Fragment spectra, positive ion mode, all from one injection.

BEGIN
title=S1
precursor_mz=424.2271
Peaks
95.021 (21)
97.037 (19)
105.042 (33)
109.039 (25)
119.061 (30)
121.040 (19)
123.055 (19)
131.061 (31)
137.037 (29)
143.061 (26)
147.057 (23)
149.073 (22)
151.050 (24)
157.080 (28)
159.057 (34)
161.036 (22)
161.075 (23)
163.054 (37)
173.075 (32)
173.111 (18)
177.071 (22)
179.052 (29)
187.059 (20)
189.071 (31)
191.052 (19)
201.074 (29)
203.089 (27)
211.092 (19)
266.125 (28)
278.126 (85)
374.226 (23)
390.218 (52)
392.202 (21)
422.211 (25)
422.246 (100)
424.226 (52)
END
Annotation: Small ions: 123.055 C6H7N2O+, 109.039 C5H5N2O+. It comes off at 0.3 min.

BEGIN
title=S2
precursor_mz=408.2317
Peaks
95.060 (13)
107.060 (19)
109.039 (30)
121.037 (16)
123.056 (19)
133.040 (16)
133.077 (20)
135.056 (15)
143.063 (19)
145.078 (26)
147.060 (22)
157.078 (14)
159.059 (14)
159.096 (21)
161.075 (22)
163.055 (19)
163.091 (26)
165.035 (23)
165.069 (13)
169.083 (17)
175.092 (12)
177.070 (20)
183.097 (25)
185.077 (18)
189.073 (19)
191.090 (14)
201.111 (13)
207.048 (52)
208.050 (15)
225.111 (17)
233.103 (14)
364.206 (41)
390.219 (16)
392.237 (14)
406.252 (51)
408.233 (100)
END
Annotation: Small ions: 123.056 C6H7N2O+, 107.060 C6H7N2+. It comes off at 0.3 min.

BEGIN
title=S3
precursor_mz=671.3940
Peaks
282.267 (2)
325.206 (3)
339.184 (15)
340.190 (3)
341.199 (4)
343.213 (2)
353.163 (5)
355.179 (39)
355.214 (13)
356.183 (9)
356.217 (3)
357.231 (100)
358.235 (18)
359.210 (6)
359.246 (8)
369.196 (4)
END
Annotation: Candidate ion formulas, none certain: C34H59N2O9S+ 0.13. It comes off at 4.9 min.

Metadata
Sample origin: Sarcophyton glaucum
Acquired on: maXis
Preparation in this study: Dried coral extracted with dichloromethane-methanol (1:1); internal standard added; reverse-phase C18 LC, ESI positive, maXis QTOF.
Sample metadata: material: soft coral tissue, dried; method: C18 reverse phase, ESI positive, maXis; latitude and longitude as deposited: 7.08 N, 134.26 E; genotype: clade D; extract: dichloromethane-methanol (1:1)
Data set: Sarcophyton coral samples from Palau
Tags: coral
